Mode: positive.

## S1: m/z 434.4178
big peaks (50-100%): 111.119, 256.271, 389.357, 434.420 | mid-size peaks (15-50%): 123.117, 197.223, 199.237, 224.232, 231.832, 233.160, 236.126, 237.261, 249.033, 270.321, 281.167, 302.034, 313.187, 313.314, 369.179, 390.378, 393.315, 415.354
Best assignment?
By mass alone: 123.117 C9H15+. RT = 8.5 min

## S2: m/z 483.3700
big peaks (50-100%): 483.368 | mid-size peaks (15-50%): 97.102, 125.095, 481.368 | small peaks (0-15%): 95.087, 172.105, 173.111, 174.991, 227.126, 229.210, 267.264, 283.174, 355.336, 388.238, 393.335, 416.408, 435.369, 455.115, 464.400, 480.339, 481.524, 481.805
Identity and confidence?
Neutral losses: CH4S to 435.369. By mass alone: 97.102 C7H13+. RT = 8.0 min

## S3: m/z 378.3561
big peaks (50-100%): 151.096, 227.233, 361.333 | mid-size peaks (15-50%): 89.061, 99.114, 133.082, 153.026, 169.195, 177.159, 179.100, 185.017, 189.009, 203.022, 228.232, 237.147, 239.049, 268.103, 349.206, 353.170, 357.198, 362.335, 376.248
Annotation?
Composition C21H48NO4+; not identified further. A better scan would help confirm this. Some main peaks are unassigned, so the spectrum may be mixed. RT = 7.9 min

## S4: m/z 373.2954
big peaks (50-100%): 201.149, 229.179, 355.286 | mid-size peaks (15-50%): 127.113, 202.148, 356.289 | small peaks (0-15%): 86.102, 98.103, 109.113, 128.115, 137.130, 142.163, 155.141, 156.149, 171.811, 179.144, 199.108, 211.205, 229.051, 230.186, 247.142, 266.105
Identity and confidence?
Neutral losses: H2O to 355.286. Ranked ion formulas (unconfirmed): C21H41O5+ (score 0.79, explains 45%). The first would be C21H40O5 as [M+H]+. Under C21H41O5+: peaks explained: 355.286 C21H39O4+, 229.179 C13H25O3+, 211.205 C14H27O+, 201.149 C11H21O3+. RT = 7.7 min

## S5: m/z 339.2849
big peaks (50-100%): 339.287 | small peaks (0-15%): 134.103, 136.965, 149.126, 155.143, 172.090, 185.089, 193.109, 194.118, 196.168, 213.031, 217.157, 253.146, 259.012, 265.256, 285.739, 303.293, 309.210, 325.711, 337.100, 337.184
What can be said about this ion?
Best ion formula, uncertain: C19H40NaO3+. This ion alone may not settle the call. RT = 7.9 min

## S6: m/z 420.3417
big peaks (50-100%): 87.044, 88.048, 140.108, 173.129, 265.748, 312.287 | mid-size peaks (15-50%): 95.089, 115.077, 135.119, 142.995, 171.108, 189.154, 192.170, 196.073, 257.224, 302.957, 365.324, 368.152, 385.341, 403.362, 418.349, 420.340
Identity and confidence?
Best ion formula, uncertain: C24H47NNaO3+. This ion alone may not settle the call. Some main peaks are unassigned, so the spectrum may be mixed. RT = 8.4 min

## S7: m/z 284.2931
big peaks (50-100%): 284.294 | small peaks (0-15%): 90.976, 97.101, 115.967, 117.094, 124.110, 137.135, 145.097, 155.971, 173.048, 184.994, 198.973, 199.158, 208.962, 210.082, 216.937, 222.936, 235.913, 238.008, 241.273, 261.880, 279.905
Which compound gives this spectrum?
Best ion formula, uncertain: C18H38NO+. RT = 8.6 min

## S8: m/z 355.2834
big peaks (50-100%): 355.283 [C21H39O4+ (precursor)] | mid-size peaks (15-50%): 127.111 [C8H15O+] | small peaks (0-15%): 81.070 [C6H9+], 95.087, 103.061, 103.075 [C5H11O2+], 109.102, 113.077, 125.133 [C9H17+], 131.091, 132.998, 136.055, 137.128, 155.144 [C10H19O+], 156.146, 175.939, 257.170, 310.936, 313.708, 331.307, 336.333, 353.302
Best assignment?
Composition C21H39O4+; not identified further. Class: Glycerolipids. Estimated probability 0.98. RT = 7.7 min

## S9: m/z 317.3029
big peaks (50-100%): 107.070 [C4H11O3+] | mid-size peaks (15-50%): 89.059 | small peaks (0-15%): 85.101 [C6H13+], 97.104, 99.116 [C7H15+], 123.117 [C9H15+], 154.112, 156.175, 179.075, 185.110, 211.235, 232.290, 252.897, 261.041, 273.159, 280.232, 299.215, 313.768, 315.012
Annotation?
Ion C19H41O3+, likely [M+H]+ of C19H40O3; structure open. A better scan would help confirm this. Estimated probability 0.72. RT = 7.9 min.
Structure candidates for C19H40O3 [M+H]+, most likely first: 2-methoxy-3-pentadecoxypropan-1-ol, CCCCCCCCCCCCCCCOCC(CO)OC, p=9% | 2-(2-pentadecoxyethoxy)ethanol, CCCCCCCCCCCCCCCOCCOCCO, p=4% | something else, p=87%

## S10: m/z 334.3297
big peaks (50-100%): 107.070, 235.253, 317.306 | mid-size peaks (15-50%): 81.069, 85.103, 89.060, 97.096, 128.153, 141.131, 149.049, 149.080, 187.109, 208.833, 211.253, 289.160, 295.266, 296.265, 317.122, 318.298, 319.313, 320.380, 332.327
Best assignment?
Best ion formula, uncertain: C19H44NO3+. Some main peaks are unassigned, so the spectrum may be mixed. RT = 7.9 min

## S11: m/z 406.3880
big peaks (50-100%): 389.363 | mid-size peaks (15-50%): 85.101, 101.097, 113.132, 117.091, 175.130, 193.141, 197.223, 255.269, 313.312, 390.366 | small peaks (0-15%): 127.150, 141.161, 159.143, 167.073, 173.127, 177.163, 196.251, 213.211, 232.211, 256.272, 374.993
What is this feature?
Composition C23H52NO4+; not identified further. A better scan would help confirm this. RT = 8.4 min

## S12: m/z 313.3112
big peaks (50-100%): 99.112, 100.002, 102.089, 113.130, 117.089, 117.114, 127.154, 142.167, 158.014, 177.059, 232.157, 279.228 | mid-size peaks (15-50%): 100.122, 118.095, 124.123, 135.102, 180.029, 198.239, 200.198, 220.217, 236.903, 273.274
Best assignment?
By mass alone: 100.002 C3H2NO3+. RT = 8.5 min

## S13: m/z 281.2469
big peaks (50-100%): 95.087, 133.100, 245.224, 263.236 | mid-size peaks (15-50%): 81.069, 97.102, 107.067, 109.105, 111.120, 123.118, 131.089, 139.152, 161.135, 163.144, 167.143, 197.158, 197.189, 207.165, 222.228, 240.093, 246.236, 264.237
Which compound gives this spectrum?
Neutral losses: H2O to 263.236. By mass alone: 97.102 C7H13+, 81.069 C6H9+. RT = 7.6 min

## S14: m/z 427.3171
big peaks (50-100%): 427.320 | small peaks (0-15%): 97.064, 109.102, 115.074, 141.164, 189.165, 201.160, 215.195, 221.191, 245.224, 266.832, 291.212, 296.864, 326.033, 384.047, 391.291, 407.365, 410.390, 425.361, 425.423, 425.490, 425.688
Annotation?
Best ion formula, uncertain: C28H43O3+. The call may need more than this one scan. RT = 8.5 min

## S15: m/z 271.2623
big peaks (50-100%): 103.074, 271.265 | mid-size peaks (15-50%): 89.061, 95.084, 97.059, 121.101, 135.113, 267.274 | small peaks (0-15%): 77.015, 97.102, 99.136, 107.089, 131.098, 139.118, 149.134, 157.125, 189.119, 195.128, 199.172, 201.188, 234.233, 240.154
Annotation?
By mass alone: 97.102 C7H13+. RT = 8.1 min

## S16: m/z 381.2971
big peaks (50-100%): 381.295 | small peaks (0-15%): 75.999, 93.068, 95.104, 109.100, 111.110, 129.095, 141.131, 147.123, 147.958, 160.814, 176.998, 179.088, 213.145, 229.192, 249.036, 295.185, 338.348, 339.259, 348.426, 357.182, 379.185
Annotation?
Composition C21H42NaO4+; not identified further. This ion alone may not settle the call. RT = 8.0 min

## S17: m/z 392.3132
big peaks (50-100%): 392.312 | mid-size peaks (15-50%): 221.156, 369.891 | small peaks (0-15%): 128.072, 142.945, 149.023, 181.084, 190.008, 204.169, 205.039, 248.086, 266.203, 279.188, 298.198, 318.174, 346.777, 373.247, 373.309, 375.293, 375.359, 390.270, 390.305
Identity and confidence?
Composition C22H43NNaO3+; not identified further. This ion alone may not settle the call. RT = 7.9 min

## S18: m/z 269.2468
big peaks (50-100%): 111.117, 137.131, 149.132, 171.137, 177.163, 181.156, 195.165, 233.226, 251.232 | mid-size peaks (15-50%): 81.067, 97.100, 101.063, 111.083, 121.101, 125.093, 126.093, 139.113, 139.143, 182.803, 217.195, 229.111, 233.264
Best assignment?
Composition C17H33O2+; not identified further. Some main peaks are unassigned, so the spectrum may be mixed. RT = 7.6 min

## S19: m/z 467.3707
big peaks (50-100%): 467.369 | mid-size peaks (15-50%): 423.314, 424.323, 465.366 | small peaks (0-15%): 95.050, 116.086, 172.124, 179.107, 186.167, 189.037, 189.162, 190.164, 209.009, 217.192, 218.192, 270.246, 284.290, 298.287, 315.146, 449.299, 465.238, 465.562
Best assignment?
By mass alone: 95.050 C6H7O+. RT = 8.3 min

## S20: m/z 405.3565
big peaks (50-100%): 405.356 [C23H49O5+ (precursor)] | mid-size peaks (15-50%): 89.060, 133.085, 177.113, 195.122 [C8H19O5+] | small peaks (0-15%): 79.995, 81.072, 85.105, 99.116 [C7H15+], 107.069 [C4H11O3+], 113.132 [C8H17+], 127.146, 151.095 [C6H15O4+], 184.878, 196.122, 211.245, 240.922, 255.257, 266.167, 299.290, 300.306, 317.297
What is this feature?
Ion C23H49O5+, likely [M+H]+ of C23H48O5; structure open. A better scan would help confirm this. Estimated probability 0.76. RT = 7.9 min.
Structure candidates for C23H48O5 [M+H]+, most likely first: 2-[2-[2-(2-pentadecoxyethoxy)ethoxy]ethoxy]ethanol, CCCCCCCCCCCCCCCOCCOCCOCCOCCO, p=27% | 1-[2-[2-[2-(2-pentoxyethoxy)ethoxy]ethoxy]ethoxy]decane, CCCCCCCCCCOCCOCCOCCOCCOCCCCC, p=7% | 1-[2-[2-[2-(2-heptoxyethoxy)ethoxy]ethoxy]ethoxy]octane, CCCCCCCCOCCOCCOCCOCCOCCCCCCC, p=6% | 2-[2-[2-(4-tridecoxybutoxy)ethoxy]ethoxy]ethanol, CCCCCCCCCCCCCOCCCCOCCOCCOCCO, p=5% | something else, p=55%

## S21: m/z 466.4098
big peaks (50-100%): 449.382 [C25H53O6+ loss of NH3] | mid-size peaks (15-50%): 89.059, 133.085, 239.150, 450.391, 466.405 [C25H56NO6+ (precursor)] | small peaks (0-15%): 99.117 [C7H15+], 103.077, 113.127, 129.057, 153.171, 193.120, 195.147, 211.245, 240.151, 335.386, 340.193, 361.319, 425.327, 427.240, 448.793, 451.388
What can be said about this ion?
Tentatively CCCCCCCCCCCCCCCOCCOCCOCCOCCOCCO or a related isomer (C25H52O6, [M+NH4]+). A better scan would help confirm this. Estimated probability 0.50. RT = 7.9 min.
Structure candidates for C25H52O6 [M+NH4]+, most likely first: CCCCCCCCCCCCCCCOCCOCCOCCOCCOCCO, p=50% | something else, p=50%

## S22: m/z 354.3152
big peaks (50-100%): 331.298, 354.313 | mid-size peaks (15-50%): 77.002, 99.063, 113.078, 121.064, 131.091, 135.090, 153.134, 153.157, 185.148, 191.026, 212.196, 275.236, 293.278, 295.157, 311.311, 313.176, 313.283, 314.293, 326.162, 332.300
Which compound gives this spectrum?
Neutral losses: HNCO to 311.311. RT = 8.4 min

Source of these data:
Source: Homo sapiens
Mass spectrometer: maXis
Method: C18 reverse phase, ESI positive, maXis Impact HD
Clinical group: healthy
Extract: ethanol-water (1:1)
Material: skin swab, pinky finger
Data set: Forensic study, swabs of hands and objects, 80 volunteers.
